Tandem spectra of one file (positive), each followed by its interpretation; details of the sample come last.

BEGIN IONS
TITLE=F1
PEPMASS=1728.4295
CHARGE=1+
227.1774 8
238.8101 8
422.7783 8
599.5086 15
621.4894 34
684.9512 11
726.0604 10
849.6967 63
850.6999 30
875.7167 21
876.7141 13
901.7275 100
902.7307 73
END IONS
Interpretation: Ion formula probably C110H192NaO12+. Another ion of the same compound would help confirm this. Some main peaks are unassigned, so the spectrum may be mixed. Retention time: 1196 s. Collision energy 27.5.

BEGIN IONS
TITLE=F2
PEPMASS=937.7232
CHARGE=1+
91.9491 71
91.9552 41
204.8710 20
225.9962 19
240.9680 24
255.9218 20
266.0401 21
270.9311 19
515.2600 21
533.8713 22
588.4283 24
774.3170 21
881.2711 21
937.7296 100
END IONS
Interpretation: Ion formula probably C60H98NaO6+. Another ion of the same compound would help confirm this. Some main peaks are unassigned, so the spectrum may be mixed. Retention time: 1184 s. Collision energy 27.5.

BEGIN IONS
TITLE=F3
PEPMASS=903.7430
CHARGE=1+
67.0547 37 C5H7+
69.0704 32 C5H9+
81.0703 64 C6H9+
91.9535 60
93.0705 29 C7H9+
95.0859 74 C7H11+
109.1016 40 C8H13+
121.1017 30 C9H13+
189.1643 43 C14H21+
203.1811 30 C15H23+
269.2274 56 C20H29+
287.2383 100 C20H31O+
337.2747 73 C21H37O3+
599.5038 29 C39H67O4+
END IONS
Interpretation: Ion formula probably C59H99O6+. Retention time: 1184 s. Collision energy 27.5.

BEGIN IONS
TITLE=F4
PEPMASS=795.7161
57.0704 15 C4H9+
71.0861 18 C5H11+
81.0702 24 C6H9+
85.1014 14 C6H13+
91.9528 100
95.0860 31 C7H11+
96.0894 15
109.1017 27 C8H13+
123.1169 15 C9H15+
497.4474 30
521.4462 29 C32H59NO4+•
522.4540 17 C32H60NO4+
577.5145 19 C32H69N2O6+
578.5181 15 C36H68NO4+
END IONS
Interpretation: Ion formula probably C48H95N2O6+. Another ion of the same compound would help confirm this. Estimated probability 0.80. Retention time: 1184 s. Collision energy 27.5.

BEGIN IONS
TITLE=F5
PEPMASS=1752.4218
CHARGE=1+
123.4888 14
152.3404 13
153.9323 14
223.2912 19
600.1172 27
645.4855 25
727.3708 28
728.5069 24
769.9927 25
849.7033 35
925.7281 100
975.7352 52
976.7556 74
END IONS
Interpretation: Ion formula probably C112H192NaO12+. Another ion of the same compound would help confirm this. Some main peaks are unassigned, so the spectrum may be mixed. Retention time: 1184 s. Collision energy 27.5.

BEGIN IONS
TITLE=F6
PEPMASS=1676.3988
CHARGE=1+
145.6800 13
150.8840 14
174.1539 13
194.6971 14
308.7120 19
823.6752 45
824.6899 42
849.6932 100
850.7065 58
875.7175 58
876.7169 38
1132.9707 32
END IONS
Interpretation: Ion formula probably C106H188NaO12+. Another ion of the same compound would help confirm this. Some main peaks are unassigned, so the spectrum may be mixed. Retention time: 1188 s. Collision energy 27.5.

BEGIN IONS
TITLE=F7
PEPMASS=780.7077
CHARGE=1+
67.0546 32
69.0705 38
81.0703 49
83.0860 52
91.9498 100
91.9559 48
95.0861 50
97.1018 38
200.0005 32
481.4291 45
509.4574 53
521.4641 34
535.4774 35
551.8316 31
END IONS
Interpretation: Ion formula C48H94NO6+; adduct and structure open. Retention time: 1189 s. Collision energy 27.5.

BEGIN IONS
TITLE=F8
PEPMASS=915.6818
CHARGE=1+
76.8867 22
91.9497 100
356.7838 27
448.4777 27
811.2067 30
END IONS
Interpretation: Ion formula probably C57H96KO6+. Another ion of the same compound would help confirm this. Some main peaks are unassigned, so the spectrum may be mixed. Retention time: 1184 s. Collision energy 27.5.

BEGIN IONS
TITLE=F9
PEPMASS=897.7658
67.0547 33 C5H7+
71.0858 38 C5H11+
81.0703 38 C6H9+
85.1017 49 C6H13+
91.9491 100
94.0740 34
95.0859 69 C7H11+
119.0862 30 C9H11+
123.1168 30 C9H15+
149.0317 30
184.0422 32
564.7838 37
566.8634 33
791.7958 34
END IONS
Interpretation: Ion formula C56H101N2O6+; adduct and structure open. Another ion of the same compound would help confirm this. Estimated probability 0.93. Retention time: 1186 s. Collision energy 27.5.

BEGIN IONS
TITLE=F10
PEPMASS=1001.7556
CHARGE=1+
71.9319 7
81.0701 8 C6H9+
90.9769 8
91.9527 30
366.3133 7
421.7202 8
669.4909 16
673.5234 12
697.5173 23
721.5166 13 C47H70NaO4+
859.1298 8
1001.7587 100 C65H102NaO6+ (precursor)
END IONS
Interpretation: Ion formula C65H102NaO6+; adduct and structure open. Another ion of the same compound would help confirm this. Estimated probability 0.96. Retention time: 1186 s. Collision energy 27.5.

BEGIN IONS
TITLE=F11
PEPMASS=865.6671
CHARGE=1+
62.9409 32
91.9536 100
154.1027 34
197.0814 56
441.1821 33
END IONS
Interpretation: Ion formula probably C53H94KO6+. Another ion of the same compound would help confirm this. Some main peaks are unassigned, so the spectrum may be mixed. Retention time: 1188 s. Collision energy 27.5.

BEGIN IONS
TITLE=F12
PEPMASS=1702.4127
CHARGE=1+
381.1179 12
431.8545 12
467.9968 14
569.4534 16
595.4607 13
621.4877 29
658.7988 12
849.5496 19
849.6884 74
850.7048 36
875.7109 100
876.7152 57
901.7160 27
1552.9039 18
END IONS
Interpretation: Ion formula C110H189O12+; adduct and structure open. Another ion of the same compound would help confirm this. Some main peaks are unassigned, so the spectrum may be mixed. Retention time: 1191 s. Collision energy 27.5.

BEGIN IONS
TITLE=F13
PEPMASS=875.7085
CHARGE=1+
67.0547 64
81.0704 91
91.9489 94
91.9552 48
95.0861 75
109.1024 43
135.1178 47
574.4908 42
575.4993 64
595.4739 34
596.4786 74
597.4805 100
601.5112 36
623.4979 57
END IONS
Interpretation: Ion formula C55H96NaO6+; adduct and structure open. This scan alone may not settle the call. Retention time: 1193 s. Collision energy 27.5.

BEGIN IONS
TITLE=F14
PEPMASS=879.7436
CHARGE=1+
67.0546 63 C5H7+
69.0704 35 C5H9+
81.0702 97 C6H9+
83.0859 39 C6H11+
91.9528 36
95.0859 98 C7H11+
109.1016 67 C8H13+
121.1016 43 C9H13+
123.1175 38 C9H15+
135.1172 38 C10H15+
261.2223 40 C18H29O+
543.4789 43 C36H63O3+
599.5051 100 C39H67O4+
879.7452 73 C57H99O6+ (precursor)
END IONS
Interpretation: Ion formula probably C57H99O6+. Estimated probability 0.65. Retention time: 1196 s. Collision energy 27.5.

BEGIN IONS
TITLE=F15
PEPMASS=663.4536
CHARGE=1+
50.9921 6
57.0705 9 C4H9+
61.0895 6
91.9526 41
121.9026 8
224.9998 9
267.2297 10
439.2040 29 C26H32O4P+
495.2696 100 C30H40O4P+
551.3311 41 C34H48O4P+
END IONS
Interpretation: Likely Tris(2,4-di-tert-butylphenyl)phosphate, CC(C)(C)c1ccc(OP(=O)(Oc2ccc(C(C)(C)C)cc2C(C)(C)C)Oc2ccc(C(C)(C)C)cc2C(C)(C)C)c(C(C)(C)C)c1 or a close isomer (C42H63O4P, [M+H]+). Estimated probability 0.85. Retention time: 1186 s. Collision energy 27.5.
Structure candidates for C42H63O4P [M+H]+, most likely first: Tris(2,4-di-tert-butylphenyl)phosphate, CC(C)(C)c1ccc(OP(=O)(Oc2ccc(C(C)(C)C)cc2C(C)(C)C)Oc2ccc(C(C)(C)C)cc2C(C)(C)C)c(C(C)(C)C)c1 0.38; tris(3,5-ditert-butylphenyl) phosphate, CC(C)(C)c1cc(OP(=O)(Oc2cc(C(C)(C)C)cc(C(C)(C)C)c2)Oc2cc(C(C)(C)C)cc(C(C)(C)C)c2)cc(C(C)(C)C)c1 0.04; none of these 0.58

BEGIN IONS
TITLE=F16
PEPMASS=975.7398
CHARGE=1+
81.0701 25 C6H9+
91.9491 33
91.9553 12
93.0704 13 C7H9+
95.0859 21 C7H11+
105.0702 12 C8H9+
133.1017 12 C10H13+
135.1177 12 C10H15+
550.3304 11
647.4968 35
649.5196 11
671.5031 26
693.4884 23
975.7426 100 C63H100NaO6+ (precursor)
END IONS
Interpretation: Ion formula probably C63H100NaO6+. This scan alone may not settle the call. Estimated probability 0.69. Retention time: 1196 s. Collision energy 27.5.

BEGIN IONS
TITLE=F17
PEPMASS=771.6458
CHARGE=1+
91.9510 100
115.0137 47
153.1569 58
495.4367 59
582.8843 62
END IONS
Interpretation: Ion formula probably C47H88NaO6+. Another ion of the same compound would help confirm this. Some main peaks are unassigned, so the spectrum may be mixed. Retention time: 1194 s. Collision energy 27.5.

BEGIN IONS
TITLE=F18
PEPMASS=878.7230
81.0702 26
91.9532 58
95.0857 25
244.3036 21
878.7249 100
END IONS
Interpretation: Ion formula probably C56H96NO6+. Retention time: 1194 s. Collision energy 27.5.

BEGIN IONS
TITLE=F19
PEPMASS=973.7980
79.0546 37 C6H7+
81.0701 89 C6H9+
83.0859 31 C6H11+
91.0545 32 C7H7+
91.9496 100
93.0702 49 C7H9+
95.0857 69 C7H11+
105.0704 42 C8H9+
107.0861 30 C8H11+
109.1016 35 C8H13+
119.0859 33 C9H11+
121.1019 36 C9H13+
123.1170 32 C9H15+
135.1175 30 C10H15+
END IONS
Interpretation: Ion formula probably C62H105N2O6+. Another ion of the same compound would help confirm this. Estimated probability 0.78. Retention time: 1191 s. Collision energy 27.5.

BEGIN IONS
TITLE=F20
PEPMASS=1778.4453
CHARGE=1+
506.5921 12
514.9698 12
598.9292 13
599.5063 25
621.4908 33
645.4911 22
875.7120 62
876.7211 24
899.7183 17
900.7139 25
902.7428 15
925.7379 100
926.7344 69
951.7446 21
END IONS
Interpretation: Ion formula probably C116H193O12+. Another ion of the same compound would help confirm this. Some main peaks are unassigned, so the spectrum may be mixed. Retention time: 1191 s. Collision energy 27.5.

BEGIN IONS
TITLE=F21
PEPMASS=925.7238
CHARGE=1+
67.0546 7 C5H7+
81.0701 9 C6H9+
91.9499 6
95.0859 7 C7H11+
102.8596 5
123.1175 4 C9H15+
327.2325 5
337.2769 5 C21H37O3+
599.5038 11
621.4864 19
623.5089 9 C41H67O4+
643.4721 4
645.4879 30
925.7289 100 C59H98NaO6+ (precursor)
END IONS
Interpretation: Ion formula probably C59H98NaO6+. Retention time: 1186 s. Collision energy 27.5.

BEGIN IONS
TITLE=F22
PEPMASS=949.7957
67.0547 64 C5H7+
81.0702 47 C6H9+
91.9492 72
91.9556 30
93.0704 54 C7H9+
95.0860 73 C7H11+
105.0707 31 C8H9+
119.0860 37 C9H11+
121.1016 25 C9H13+
351.2299 34 C19H31N2O4+
621.4893 100
623.5031 40
645.4856 77 C38H65N2O6+
693.4905 80
END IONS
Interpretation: Ion formula probably C60H105N2O6+. Another ion of the same compound would help confirm this. Estimated probability 0.88. The spectrum may be mixed. Retention time: 1188 s. Collision energy 27.5.

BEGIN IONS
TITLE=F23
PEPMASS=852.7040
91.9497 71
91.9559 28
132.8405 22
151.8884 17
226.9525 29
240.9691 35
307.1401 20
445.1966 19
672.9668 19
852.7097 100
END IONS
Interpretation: Ion formula probably C52H95NNaO6+. Another ion of the same compound would help confirm this. Some main peaks are unassigned, so the spectrum may be mixed. Retention time: 1188 s. Collision energy 27.5.

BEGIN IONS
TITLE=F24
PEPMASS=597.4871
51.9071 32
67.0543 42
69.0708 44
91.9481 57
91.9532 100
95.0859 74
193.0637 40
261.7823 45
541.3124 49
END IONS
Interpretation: Ion formula C39H65O4+; adduct and structure open. This scan alone may not settle the call. Some main peaks are unassigned, so the spectrum may be mixed. Retention time: 1194 s. Collision energy 27.5.

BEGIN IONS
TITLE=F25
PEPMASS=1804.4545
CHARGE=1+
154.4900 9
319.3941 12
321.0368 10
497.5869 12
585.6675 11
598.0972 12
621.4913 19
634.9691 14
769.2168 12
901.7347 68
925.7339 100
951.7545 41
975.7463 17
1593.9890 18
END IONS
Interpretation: Ion formula probably C116H196NaO12+. Another ion of the same compound would help confirm this. Some main peaks are unassigned, so the spectrum may be mixed. Retention time: 1191 s. Collision energy 27.5.

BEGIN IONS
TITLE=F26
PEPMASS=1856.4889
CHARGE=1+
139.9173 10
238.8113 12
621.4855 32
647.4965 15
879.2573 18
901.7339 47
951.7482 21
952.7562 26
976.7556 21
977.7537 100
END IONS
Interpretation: Ion formula probably C120H200NaO12+. Another ion of the same compound would help confirm this. Some main peaks are unassigned, so the spectrum may be mixed. Retention time: 1196 s. Collision energy 27.5.

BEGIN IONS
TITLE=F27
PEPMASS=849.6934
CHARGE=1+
81.0704 7 C6H9+
83.0860 6 C6H11+
91.9520 10
95.0862 5 C7H11+
123.1177 4 C9H15+
547.4770 9 C35H63O4+
569.4557 15
571.4741 13
593.4610 6
595.4741 6
597.4850 5 C37H66NaO4+
599.5026 5
621.4907 9 C39H66NaO4+
849.6979 100 C53H94NaO6+ (precursor)
END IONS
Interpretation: Ion C53H94NaO6+, likely [M+Na]+ of C53H94O6; structure open. Likely class: Glycerolipids. Estimated probability 0.83. Retention time: 1196 s. Collision energy 27.5.

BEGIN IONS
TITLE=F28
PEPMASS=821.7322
67.0547 27 C5H7+
69.0699 23 C5H9+
81.0701 24 C6H9+
91.9513 100
95.0859 53 C7H11+
109.1016 23 C8H13+
266.9619 21
520.4380 21 C32H58NO4+
522.4568 57 C32H60NO4+
523.4636 33
524.4680 21 C32H62NO4+
567.6990 24
603.5248 26 C38H69NO4+•
734.0009 23
END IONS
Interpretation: Ion formula C50H97N2O6+; adduct and structure open. Another ion of the same compound would help confirm this. Estimated probability 0.92. Retention time: 1186 s. Collision energy 27.5.

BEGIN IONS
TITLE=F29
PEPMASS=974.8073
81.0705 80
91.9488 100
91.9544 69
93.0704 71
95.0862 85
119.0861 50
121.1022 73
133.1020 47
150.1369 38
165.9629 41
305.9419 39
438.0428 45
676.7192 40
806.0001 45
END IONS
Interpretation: Ion formula C63H106NO6+; adduct and structure open. What was isolated is the M+2 isotope of that ion. Retention time: 1193 s. Collision energy 27.5.

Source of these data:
Instrument: Thermo Q Exactive Orbitrap
Run type: pooled QC
Sample: material: Blood (plasma); chromatography: Reversed phase; Thermo Acclaim C30 (150 x 2.1mm,3um)
Title: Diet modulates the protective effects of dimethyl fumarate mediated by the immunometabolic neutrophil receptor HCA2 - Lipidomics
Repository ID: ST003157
